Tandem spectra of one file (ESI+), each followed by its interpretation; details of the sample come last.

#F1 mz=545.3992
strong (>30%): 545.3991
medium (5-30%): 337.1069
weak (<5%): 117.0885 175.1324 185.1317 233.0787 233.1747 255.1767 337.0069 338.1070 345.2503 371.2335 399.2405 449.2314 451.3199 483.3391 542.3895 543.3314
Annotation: Tentative composition C28H58NaO8+. This ion alone may not settle the call. RT 7.1 min.

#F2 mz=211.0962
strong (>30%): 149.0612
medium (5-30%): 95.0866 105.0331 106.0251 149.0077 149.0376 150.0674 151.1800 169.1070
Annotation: [M+H]+ of C11H14O4; best candidate, uncertain: 2-(2-Hydroxyethoxy)ethyl benzoate, O=C(OCCOCCO)c1ccccc1. (p = 0.53). RT 7.1 min.
Ranked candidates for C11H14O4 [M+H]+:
- 2-(2-Hydroxyethoxy)ethyl benzoate, O=C(OCCOCCO)c1ccccc1, p=53%
- something else, p=47%
Assigned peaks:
- 95.0866: C7H11+ loss of C4H4O4
- 105.0331: C7H5O+ loss of C4H10O3
- 149.0612: C9H9O2+ loss of C2H6O2

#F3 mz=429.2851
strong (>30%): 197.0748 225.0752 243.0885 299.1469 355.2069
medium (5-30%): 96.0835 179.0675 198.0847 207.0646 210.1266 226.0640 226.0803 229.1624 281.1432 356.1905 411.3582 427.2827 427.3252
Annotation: Ion C23H41O7+, likely [M+H]+ of C23H40O7; structure open. This scan alone may not settle the call. (p = 0.89). RT 7.1 min.
Assigned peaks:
- 207.0646: C11H11O4+
- 225.0752: C11H13O5+
- 243.0885: C11H15O6+ loss of C12H26O
- 299.1469: C15H23O6+ loss of C8H18O

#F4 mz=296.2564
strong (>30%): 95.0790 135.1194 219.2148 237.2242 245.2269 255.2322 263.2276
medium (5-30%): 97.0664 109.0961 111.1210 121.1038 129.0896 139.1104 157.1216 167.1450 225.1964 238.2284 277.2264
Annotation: Tentative composition C18H34NO2+. This scan alone may not settle the call. Much of the strong signal is not assigned to this ion. RT 7.1 min.

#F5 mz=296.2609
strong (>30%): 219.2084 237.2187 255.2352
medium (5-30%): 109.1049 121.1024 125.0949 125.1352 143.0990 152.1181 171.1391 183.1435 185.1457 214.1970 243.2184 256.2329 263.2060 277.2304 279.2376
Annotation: Tentative composition C18H34NO2+. This scan alone may not settle the call. Much of the strong signal is not assigned to this ion. RT 7.1 min.

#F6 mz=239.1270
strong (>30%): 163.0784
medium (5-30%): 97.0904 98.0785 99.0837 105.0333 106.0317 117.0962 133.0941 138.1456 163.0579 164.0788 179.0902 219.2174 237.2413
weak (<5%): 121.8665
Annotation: Ion formula C13H19O4+; adduct and structure open. This scan alone may not settle the call. Much of the strong signal is not assigned to this ion. RT 7.1 min.

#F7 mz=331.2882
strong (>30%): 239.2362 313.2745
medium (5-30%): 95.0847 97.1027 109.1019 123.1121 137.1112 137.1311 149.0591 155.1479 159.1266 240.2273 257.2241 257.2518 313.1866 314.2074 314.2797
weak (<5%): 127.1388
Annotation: Neutral losses: C3H9NO2 to 240.2273. Fragments with one fitting formula: 109.1019 C8H13+, 97.1027 C7H13+. RT 7.2 min.

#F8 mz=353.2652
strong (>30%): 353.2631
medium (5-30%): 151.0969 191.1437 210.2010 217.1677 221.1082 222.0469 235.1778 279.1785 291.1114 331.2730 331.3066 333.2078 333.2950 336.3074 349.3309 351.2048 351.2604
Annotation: Ion formula C19H38NaO4+; adduct and structure open. This ion alone may not settle the call. RT 7.2 min.

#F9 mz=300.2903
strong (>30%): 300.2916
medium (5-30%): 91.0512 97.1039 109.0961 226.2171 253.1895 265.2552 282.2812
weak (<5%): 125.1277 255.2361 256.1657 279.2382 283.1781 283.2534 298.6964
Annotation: Tentative composition C18H38NO2+. RT 7.2 min.

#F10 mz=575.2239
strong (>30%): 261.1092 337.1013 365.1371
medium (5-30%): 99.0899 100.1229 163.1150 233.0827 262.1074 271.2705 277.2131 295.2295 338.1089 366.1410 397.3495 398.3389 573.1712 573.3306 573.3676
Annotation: Ion C31H36NaO9+, likely [M+Na]+ of C31H36O9; structure open. This scan alone may not settle the call. (p = 0.73). RT 7.2 min.
Assigned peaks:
- 233.0827: C13H13O4+
- 261.1092: C13H18NaO4+
- 337.1013: C18H18NaO5+

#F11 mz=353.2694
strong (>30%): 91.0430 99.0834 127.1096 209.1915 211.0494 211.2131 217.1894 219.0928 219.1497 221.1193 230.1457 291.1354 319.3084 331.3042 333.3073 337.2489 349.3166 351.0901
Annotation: Ion formula C19H38NaO4+; adduct and structure open. This ion alone may not settle the call. Much of the strong signal is not assigned to this ion. RT 7.2 min.

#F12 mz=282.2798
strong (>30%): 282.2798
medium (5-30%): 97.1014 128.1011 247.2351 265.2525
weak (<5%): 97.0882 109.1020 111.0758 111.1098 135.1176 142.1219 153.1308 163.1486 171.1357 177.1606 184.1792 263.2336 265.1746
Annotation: Tentative composition C18H36NO+. RT 7.2 min.

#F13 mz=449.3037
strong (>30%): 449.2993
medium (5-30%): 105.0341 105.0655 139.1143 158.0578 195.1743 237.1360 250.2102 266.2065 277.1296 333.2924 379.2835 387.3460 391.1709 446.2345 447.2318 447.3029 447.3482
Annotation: Tentative composition C28H42NaO3+. This ion alone may not settle the call. RT 7.2 min.

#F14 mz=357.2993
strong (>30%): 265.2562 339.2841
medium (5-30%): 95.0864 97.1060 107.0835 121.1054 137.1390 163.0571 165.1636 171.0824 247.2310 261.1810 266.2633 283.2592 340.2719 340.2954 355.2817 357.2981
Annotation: Ion C21H41O4+, likely [M+H]+ of C21H40O4; structure open. Much of the strong signal is not assigned to this ion. RT 7.2 min.

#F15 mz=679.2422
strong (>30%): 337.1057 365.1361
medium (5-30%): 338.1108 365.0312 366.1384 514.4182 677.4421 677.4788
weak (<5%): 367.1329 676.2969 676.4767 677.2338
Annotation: Ranked ion formulas (unconfirmed): C29H43O18+ (67% of fragment height). RT 7.3 min.

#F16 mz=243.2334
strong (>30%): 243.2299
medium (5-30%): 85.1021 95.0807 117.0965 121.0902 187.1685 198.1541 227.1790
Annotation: Tentative composition C15H31O2+. This scan alone may not settle the call. RT 7.3 min.

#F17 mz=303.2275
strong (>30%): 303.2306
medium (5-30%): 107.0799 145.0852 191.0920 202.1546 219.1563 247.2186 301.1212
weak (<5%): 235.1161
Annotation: Ion formula C18H32NaO2+; adduct and structure open. This ion alone may not settle the call. RT 7.3 min.

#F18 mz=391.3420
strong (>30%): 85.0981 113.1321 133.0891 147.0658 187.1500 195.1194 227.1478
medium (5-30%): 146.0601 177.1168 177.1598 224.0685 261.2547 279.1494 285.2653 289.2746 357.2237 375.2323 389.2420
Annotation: Tentative composition C22H47O5+. This scan alone may not settle the call. RT 7.3 min.

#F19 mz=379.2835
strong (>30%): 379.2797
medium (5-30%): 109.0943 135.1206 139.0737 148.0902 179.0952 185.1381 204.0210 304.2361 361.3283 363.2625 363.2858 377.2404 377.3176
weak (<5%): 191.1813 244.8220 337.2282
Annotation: Ion formula C21H40NaO4+; adduct and structure open. This ion alone may not settle the call. RT 7.3 min.

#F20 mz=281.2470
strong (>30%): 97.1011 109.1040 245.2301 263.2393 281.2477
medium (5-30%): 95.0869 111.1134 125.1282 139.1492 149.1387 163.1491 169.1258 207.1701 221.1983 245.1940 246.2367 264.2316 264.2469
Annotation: Tentatively the lipid FA 18:2 (C18H32O2, [M+H]+). Much of the strong signal is not assigned to this ion. RT 7.4 min.

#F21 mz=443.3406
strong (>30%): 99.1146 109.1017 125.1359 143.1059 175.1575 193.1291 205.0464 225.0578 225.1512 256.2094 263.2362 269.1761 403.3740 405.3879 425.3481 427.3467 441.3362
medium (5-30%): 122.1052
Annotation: Fragments with one fitting formula: 109.1017 C8H13+. RT 7.4 min.

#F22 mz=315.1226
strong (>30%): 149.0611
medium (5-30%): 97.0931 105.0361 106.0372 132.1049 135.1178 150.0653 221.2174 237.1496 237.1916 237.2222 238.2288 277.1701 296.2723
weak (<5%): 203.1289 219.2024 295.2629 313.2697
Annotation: [M+H]+ of C18H18O5; a weak lead is Diethylene glycol dibenzoate, O=C(OCCOCCOC(=O)c1ccccc1)c1ccccc1 or something close to it. (p = 0.57). RT 7.4 min.
Ranked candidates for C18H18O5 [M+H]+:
- Diethylene glycol dibenzoate, O=C(OCCOCCOC(=O)c1ccccc1)c1ccccc1, p=43%
- something else, p=57%
Assigned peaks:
- 135.1178: C10H15+ loss of C8H4O5
- 149.0611: C9H9O2+ loss of C9H10O3

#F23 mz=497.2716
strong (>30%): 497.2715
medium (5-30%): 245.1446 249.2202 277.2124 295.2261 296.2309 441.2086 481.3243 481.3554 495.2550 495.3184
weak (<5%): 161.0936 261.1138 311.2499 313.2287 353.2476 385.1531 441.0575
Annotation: Neutral losses: C4H8 to 441.2086. RT 7.4 min.

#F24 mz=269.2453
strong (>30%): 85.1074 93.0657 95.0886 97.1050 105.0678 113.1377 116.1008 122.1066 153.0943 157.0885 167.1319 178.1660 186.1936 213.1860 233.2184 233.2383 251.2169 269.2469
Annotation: Tentative composition C17H33O2+. This scan alone may not settle the call. Much of the strong signal is not assigned to this ion. RT 7.4 min.

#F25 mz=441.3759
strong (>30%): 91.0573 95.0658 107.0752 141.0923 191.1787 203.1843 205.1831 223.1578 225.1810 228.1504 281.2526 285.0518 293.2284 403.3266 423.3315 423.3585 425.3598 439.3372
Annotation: Tentative composition C30H49O2+. This scan alone may not settle the call. Much of the strong signal is not assigned to this ion. RT 7.5 min.

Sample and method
Sample origin: Homo sapiens
Acquired on: maXis
Extract: 80% methanol
Clinical group: deceased
Treatment: decomposition of donor body outdoors
Method: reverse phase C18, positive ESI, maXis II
Material: skin swab
Title: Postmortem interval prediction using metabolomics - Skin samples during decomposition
